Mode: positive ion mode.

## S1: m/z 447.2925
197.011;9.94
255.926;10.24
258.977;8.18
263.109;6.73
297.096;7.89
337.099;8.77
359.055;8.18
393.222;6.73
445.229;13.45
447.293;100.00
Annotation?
Best ion formula, uncertain: C21H44NaO8+. Another ion of the same compound would help confirm this. Retention 3.9 min.

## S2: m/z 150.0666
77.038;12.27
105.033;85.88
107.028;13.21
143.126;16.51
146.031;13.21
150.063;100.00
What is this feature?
C7H8N3O+; most likely C7H7N3O as [M+H]+. No structure assigned. Retention 3.8 min.

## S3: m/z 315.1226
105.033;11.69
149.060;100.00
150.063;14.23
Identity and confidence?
[M+H]+ of C18H18O5; best candidate, uncertain: Diethylene glycol dibenzoate, O=C(OCCOCCOC(=O)c1ccccc1)c1ccccc1. Retention 3.9 min.
Candidates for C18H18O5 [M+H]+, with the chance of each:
- Diethylene glycol dibenzoate, O=C(OCCOCCOC(=O)c1ccccc1)c1ccccc1 (62%)
- something else (38%)

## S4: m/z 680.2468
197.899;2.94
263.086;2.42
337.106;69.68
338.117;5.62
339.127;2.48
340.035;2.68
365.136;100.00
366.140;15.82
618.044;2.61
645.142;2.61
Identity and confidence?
Ranked ion formulas (unconfirmed): C39H38NO10+ (score 0.12, explains 63%). Retention 4.1 min.

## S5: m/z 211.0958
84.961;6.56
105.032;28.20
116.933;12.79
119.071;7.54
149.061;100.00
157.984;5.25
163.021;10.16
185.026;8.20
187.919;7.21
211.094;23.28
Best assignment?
Best ion formula, uncertain: C11H15O4+. This scan alone may not settle the call. Retention 4.1 min.

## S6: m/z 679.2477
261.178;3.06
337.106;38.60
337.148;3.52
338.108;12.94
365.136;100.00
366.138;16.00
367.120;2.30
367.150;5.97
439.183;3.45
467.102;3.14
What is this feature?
Best ion formula, uncertain: C35H35N8O5S+. This scan alone may not settle the call. Retention 3.7 min.
Candidates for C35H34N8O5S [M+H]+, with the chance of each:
- [C-]#[N+]C(=Cc1cc2c(s1)-c1ccc(N(C)CCOC(=O)NCc3ccc(COc4nc(N)nc5nc[nH]c45)cc3)cc1C2(C)C)C(=O)OC (17%)
- COC(=O)C(C#N)=Cc1cc2c(s1)-c1ccc(N(C)CCOC(=O)NCc3ccc(COc4nc(N)nc5nc[nH]c45)cc3)cc1C2(C)C (10%)
- something else (73%)

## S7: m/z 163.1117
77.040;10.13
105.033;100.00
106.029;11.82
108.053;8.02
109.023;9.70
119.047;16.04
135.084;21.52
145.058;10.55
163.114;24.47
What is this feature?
Best ion formula, uncertain: C11H15O+. Retention 4.0 min.
Candidates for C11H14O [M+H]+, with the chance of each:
- 3-butan-2-yl-3H-cyclopenta[c]furan, CCC(C)C1OC=C2C=CC=C21 (20%)
- 3-ethyl-5-prop-1-enylphenol, CC=Cc1cc(O)cc(CC)c1 (7%)
- 2-ethyl-5-prop-1-enylphenol, CC=Cc1ccc(CC)c(O)c1 (4%)
- something else (69%)

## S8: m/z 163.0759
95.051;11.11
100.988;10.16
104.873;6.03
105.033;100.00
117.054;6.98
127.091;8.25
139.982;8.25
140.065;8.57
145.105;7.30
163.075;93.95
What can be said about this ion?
Best ion formula, uncertain: C10H11O2+. Retention 3.8 min.
Candidates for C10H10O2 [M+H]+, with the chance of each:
- Allyl benzoate, C=CCOC(=O)c1ccccc1 (41%)
- Benzoylacetone, CC(=O)CC(=O)c1ccccc1 (5%)
- 1-(7-methoxycyclohepta-1,3,4,6-tetraen-1-yl)ethanone, COC1=CC=C=CC=C1C(C)=O (4%)
- something else (50%)

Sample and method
Mass spectrometer: maXis
This injection: run type: blank
Data set: Danone fermentation study
Accession: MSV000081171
